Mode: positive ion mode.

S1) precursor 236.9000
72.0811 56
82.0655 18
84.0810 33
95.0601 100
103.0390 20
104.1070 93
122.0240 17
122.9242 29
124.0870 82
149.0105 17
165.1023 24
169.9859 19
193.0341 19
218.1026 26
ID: Unassigned. It comes off at 0.2 min.

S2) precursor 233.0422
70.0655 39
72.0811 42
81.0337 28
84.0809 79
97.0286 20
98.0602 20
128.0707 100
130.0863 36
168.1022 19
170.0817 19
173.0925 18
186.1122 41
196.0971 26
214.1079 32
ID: Low-mass fragments fit 128.0707 C6H10NO2+, 98.0602 C5H8NO+, 97.0286 C5H5O2+, 84.0809 C5H10N+, 81.0337 C5H5O+, 72.0811 C4H10N+, 70.0655 C4H8N+. It comes off at 0.3 min.

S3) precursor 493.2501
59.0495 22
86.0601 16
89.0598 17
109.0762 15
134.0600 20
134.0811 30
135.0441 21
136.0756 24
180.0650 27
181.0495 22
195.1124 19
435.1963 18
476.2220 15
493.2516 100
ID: Low-mass fragments fit 136.0756 C8H10NO+, 134.0811 C5H12NO3+, 109.0762 C6H9N2+, 89.0598 C4H9O2+, 86.0601 C4H8NO+, 59.0495 C3H7O+. It comes off at 0.4 min.

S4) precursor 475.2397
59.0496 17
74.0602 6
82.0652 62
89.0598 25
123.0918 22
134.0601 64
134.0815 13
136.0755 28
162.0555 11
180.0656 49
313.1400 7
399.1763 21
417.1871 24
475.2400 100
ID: Low-mass fragments fit 136.0755 C8H10NO+, 134.0815 C5H12NO3+, 123.0918 C7H11N2+, 89.0598 C4H9O2+, 82.0652 C5H8N+, 74.0602 C3H8NO+, 59.0496 C3H7O+. It comes off at 0.4 min.

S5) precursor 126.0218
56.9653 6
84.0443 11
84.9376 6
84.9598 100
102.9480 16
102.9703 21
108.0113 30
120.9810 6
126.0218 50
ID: The ion is C2H8NO3S+. Much of the strong signal is not assigned to this ion. It comes off at 0.9 min.

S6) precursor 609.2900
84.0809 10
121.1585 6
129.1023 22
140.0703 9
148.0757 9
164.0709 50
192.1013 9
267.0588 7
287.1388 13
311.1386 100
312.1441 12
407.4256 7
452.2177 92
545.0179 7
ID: Low-mass fragments fit 129.1023 C6H13N2O+, 84.0809 C5H10N+. It comes off at 2.9 min.

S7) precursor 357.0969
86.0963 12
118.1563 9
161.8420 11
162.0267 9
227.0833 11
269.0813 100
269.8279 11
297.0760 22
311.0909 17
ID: Precursor loses CH2O2 to 311.0909, C2H4O2 to 297.0760. Low-mass fragments fit 86.0963 C5H12N+. It comes off at 2.9 min.

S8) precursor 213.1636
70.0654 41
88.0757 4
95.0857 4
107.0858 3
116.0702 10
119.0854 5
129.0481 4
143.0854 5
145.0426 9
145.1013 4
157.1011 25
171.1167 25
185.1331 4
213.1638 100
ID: Precursor loses C3H6 to 171.1167, C4H8 to 157.1011. Low-mass fragments fit 171.1167 C13H15+, 157.1011 C12H13+, 145.1013 C11H13+, 143.0854 C11H11+, 119.0854 C9H11+, 107.0858 C8H11+, 95.0857 C7H11+. It comes off at 3.6 min.

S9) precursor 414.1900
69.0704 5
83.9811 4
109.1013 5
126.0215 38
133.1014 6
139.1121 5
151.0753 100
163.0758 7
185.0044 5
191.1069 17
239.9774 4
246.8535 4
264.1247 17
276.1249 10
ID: Low-mass fragments fit 139.1121 C9H15O+, 133.1014 C10H13+, 109.1013 C8H13+, 69.0704 C5H9+. It comes off at 3.9 min.

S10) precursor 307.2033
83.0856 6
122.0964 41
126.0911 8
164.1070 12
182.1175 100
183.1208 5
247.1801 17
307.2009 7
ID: Low-mass fragments fit 164.1070 C10H14NO+, 122.0964 C8H12N+, 83.0856 C6H11+. It comes off at 4.1 min.

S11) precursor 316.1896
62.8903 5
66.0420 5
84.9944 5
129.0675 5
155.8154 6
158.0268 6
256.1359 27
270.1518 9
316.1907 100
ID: Tentative composition C19H26NO3+. A better scan would help confirm this. It comes off at 4.2 min.

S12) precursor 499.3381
64.2494 2
69.1102 2
75.5202 3
85.7722 2
209.1147 13 C10H18NaO3+
239.4815 2
499.3408 100 precursor
ID: Tentative composition C29H48NaO5+. A better scan would help confirm this. Confidence 0.75. It comes off at 5.1 min.

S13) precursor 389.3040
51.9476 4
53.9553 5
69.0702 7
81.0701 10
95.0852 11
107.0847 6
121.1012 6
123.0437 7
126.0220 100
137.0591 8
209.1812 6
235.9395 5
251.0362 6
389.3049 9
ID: Low-mass fragments fit 121.1012 C9H13+, 95.0852 C7H11+, 81.0701 C6H9+, 69.0702 C5H9+. It comes off at 6.7 min.

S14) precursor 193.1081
58.0656 30 C3H8N+
107.0603 14 C6H7N2+
124.0865 10 C6H10N3+
134.0705 9 C7H8N3+
135.0441 100
135.0913 12 C8H11N2+
146.9743 40
148.0871 11 C8H10N3+
151.0979 30 C7H11N4+
152.0818 43 C7H10N3O+
152.1192 9
169.9904 15
176.0815 61 C9H10N3O+
193.1089 60 precursor
ID: Tentative composition C9H13N4O+. Confidence 0.53. It comes off at 11.8 min.

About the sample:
Organism or sample type: Mus musculus
Acquired on: Q Exactive
Method: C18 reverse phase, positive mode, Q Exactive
Setting: chronic disruption of rhythms
Time: day 48
Strain: C57BL/6N
Latitude and longitude as deposited: 40.10 N, 107.25 W
Material: feces
Social defeat: SHC
Treatment: vehicle (borate-buffered saline)
Study: ONR Primary - Stool
Accession: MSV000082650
